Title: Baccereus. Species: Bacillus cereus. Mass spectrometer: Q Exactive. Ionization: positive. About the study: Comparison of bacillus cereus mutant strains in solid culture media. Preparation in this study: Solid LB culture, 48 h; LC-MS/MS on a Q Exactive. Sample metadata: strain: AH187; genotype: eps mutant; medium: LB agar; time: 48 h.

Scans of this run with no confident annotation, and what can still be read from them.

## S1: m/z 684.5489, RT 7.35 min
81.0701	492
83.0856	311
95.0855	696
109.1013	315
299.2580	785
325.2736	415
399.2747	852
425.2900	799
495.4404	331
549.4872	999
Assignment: By mass alone: 109.1013 C8H13+, 95.0855 C7H11+, 83.0856 C6H11+, 81.0701 C6H9+.

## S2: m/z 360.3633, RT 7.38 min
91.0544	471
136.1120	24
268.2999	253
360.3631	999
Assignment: [M]+ of C25H46N; probably Cetalkonium, CCCCCCCCCCCCCCCC[N+](C)(C)Cc1ccccc1 or a near isomer. Likely class: Benzene and substituted derivatives.
Candidates for C25H46N [M]+, with the chance of each: Cetalkonium, CCCCCCCCCCCCCCCC[N+](C)(C)Cc1ccccc1: 0.81; not listed: 0.19
Peaks: 91.0544: C7H7+; 136.1120: C9H14N+; 268.2999: C18H38N+; 360.3631: C25H46N+ (precursor)

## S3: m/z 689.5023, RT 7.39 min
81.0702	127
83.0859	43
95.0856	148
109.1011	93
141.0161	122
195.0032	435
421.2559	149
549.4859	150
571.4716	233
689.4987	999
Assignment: By mass alone: 109.1011 C8H13+, 95.0856 C7H11+, 83.0859 C6H11+, 81.0702 C6H9+.

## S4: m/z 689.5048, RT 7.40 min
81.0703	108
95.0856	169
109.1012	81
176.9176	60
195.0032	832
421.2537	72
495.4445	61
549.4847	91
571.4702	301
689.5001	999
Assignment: By mass alone: 109.1012 C8H13+, 95.0856 C7H11+, 81.0703 C6H9+.

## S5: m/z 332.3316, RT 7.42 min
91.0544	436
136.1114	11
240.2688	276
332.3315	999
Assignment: [M]+ of C23H42N; a weak lead is Benzyl-dimethyl-tetradecylammonium, CCCCCCCCCCCCCC[N+](C)(C)Cc1ccccc1 or something close to it. Likely class: Benzene and substituted derivatives.
Candidates, with the chance of each: Benzyl-dimethyl-tetradecylammonium, CCCCCCCCCCCCCC[N+](C)(C)Cc1ccccc1 as [M]+: 0.66; Piptamine(antibiotic), CCCCCCCCCCCCCCCN(C)Cc1ccccc1 as [M+H]+: 0.04; N-benzyl-14-methylpentadecan-1-amine, CC(C)CCCCCCCCCCCCCNCc1ccccc1 as [M+H]+: 0.03; not listed: 0.27
Peaks: 91.0544: C7H7+; 240.2688: C16H34N+; 332.3315: C23H42N+ (precursor)

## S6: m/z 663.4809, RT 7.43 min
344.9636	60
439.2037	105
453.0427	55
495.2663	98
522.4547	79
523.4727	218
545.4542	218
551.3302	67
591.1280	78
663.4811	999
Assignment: Ion formula C37H68NaO8+; adduct and structure open. A better scan would help confirm this.

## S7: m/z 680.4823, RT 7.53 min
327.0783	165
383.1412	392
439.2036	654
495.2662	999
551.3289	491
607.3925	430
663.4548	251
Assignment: [M+NH4]+ of C42H63O4P, probably Tris(2,4-di-tert-butylphenyl)phosphate, CC(C)(C)c1ccc(OP(=O)(Oc2ccc(C(C)(C)C)cc2C(C)(C)C)Oc2ccc(C(C)(C)C)cc2C(C)(C)C)c(C(C)(C)C)c1. Likely class: Organic phosphoric acids and derivatives.
Candidates for C42H63O4P [M+NH4]+, with the chance of each: Tris(2,4-di-tert-butylphenyl)phosphate, CC(C)(C)c1ccc(OP(=O)(Oc2ccc(C(C)(C)C)cc2C(C)(C)C)Oc2ccc(C(C)(C)C)cc2C(C)(C)C)c(C(C)(C)C)c1: 0.84; not listed: 0.16
Peaks: 327.0783: C18H16O4P+; 383.1412: C22H24O4P+; 439.2036: C26H32O4P+; 495.2662: C30H40O4P+; 551.3289: C34H48O4P+; 607.3925: C38H56O4P+; 663.4548: C42H64O4P+

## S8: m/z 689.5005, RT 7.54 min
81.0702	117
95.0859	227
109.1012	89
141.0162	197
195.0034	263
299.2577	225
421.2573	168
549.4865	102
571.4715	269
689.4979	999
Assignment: Best ion formula, uncertain: C39H70NaO8+.
Peaks: 81.0702: C6H9+; 95.0859: C7H11+; 109.1012: C8H13+; 141.0162: C4H6NaO4+; 299.2577: C18H35O3+; 689.4979: C39H70NaO8+ (precursor)

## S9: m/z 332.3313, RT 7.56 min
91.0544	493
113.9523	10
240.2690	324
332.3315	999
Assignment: [M]+ of C23H42N; a weak lead is Benzyl-dimethyl-tetradecylammonium, CCCCCCCCCCCCCC[N+](C)(C)Cc1ccccc1 or something close to it.
Candidates, with the chance of each: Benzyl-dimethyl-tetradecylammonium, CCCCCCCCCCCCCC[N+](C)(C)Cc1ccccc1 as [M]+: 0.60; Piptamine(antibiotic), CCCCCCCCCCCCCCCN(C)Cc1ccccc1 as [M+H]+: 0.04; N-benzylhexadecan-1-amine, CCCCCCCCCCCCCCCCNCc1ccccc1 as [M+H]+: 0.04; not listed: 0.32
Peaks: 91.0544: C7H7+; 240.2690: C16H34N+; 332.3315: C23H42N+ (precursor)

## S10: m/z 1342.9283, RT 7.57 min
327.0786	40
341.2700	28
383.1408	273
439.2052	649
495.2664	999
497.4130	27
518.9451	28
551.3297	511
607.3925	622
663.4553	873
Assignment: Best ion formula, uncertain: C84H130NO8P2+. This ion alone may not settle the call. Much of the strong signal is not assigned to this ion.

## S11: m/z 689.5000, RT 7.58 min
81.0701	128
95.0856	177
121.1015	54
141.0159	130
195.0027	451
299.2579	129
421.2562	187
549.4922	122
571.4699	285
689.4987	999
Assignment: Best ion formula, uncertain: C39H70NaO8+.
Peaks: 81.0701: C6H9+; 95.0856: C7H11+; 121.1015: C9H13+; 141.0159: C4H6NaO4+; 299.2579: C18H35O3+; 421.2562: C22H38NaO6+; 689.4987: C39H70NaO8+ (precursor)

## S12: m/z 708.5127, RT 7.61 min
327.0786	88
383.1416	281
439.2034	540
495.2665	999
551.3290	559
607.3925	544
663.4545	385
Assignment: Ranked ion formulas (unconfirmed): C44H71NO4P+ 0.15. Mass differences fit C2H7N to 663.4545.

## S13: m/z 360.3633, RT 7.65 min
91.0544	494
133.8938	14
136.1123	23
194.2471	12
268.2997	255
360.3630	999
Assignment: [M]+ of C25H46N; probably Cetalkonium, CCCCCCCCCCCCCCCC[N+](C)(C)Cc1ccccc1 or a near isomer.
Candidates for C25H46N [M]+, with the chance of each: Cetalkonium, CCCCCCCCCCCCCCCC[N+](C)(C)Cc1ccccc1: 0.32; not listed: 0.68
Peaks: 91.0544: C7H7+; 136.1123: C9H14N+; 268.2997: C18H38N+; 360.3630: C25H46N+ (precursor)

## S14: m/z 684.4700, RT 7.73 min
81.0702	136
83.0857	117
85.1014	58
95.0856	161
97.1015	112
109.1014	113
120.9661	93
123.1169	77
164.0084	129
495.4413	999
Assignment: By mass alone: 123.1169 C9H15+, 109.1014 C8H13+, 97.1015 C7H13+, 95.0856 C7H11+, 85.1014 C6H13+, 83.0857 C6H11+, 81.0702 C6H9+.

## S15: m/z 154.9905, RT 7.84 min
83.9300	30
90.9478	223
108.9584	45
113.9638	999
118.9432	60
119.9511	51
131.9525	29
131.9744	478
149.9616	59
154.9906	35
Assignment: Likely inorganic or metal-containing ion.

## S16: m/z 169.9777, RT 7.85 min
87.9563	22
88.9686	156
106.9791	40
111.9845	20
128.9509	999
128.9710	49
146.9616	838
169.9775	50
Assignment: Likely inorganic or metal-containing ion.

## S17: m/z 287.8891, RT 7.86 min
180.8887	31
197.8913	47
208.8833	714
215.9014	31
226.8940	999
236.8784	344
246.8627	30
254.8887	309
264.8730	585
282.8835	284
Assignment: Likely inorganic or metal-containing ion.

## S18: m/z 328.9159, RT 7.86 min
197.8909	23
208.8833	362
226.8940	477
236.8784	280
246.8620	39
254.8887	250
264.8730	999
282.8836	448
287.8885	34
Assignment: Likely inorganic or metal-containing ion.

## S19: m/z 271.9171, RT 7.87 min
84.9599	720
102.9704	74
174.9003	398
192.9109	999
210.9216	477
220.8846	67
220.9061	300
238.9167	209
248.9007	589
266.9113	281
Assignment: Likely inorganic or metal-containing ion.

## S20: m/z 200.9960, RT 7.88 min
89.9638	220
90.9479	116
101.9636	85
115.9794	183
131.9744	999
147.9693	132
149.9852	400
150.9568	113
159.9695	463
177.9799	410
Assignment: Likely inorganic or metal-containing ion.

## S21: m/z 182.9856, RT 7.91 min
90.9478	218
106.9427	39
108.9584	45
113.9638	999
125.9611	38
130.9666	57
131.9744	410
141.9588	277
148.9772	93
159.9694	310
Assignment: Likely iron adduct ion: FeC5H7N2O2+.

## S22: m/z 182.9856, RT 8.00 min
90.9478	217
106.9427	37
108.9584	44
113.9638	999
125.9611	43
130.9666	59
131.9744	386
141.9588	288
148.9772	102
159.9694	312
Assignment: Likely inorganic or metal-containing ion.

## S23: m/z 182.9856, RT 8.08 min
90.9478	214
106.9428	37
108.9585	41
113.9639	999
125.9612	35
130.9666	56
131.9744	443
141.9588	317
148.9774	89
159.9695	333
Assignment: Likely inorganic or metal-containing ion.

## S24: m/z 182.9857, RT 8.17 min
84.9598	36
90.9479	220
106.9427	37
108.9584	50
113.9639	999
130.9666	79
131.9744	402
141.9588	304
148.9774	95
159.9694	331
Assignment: Likely inorganic or metal-containing ion.
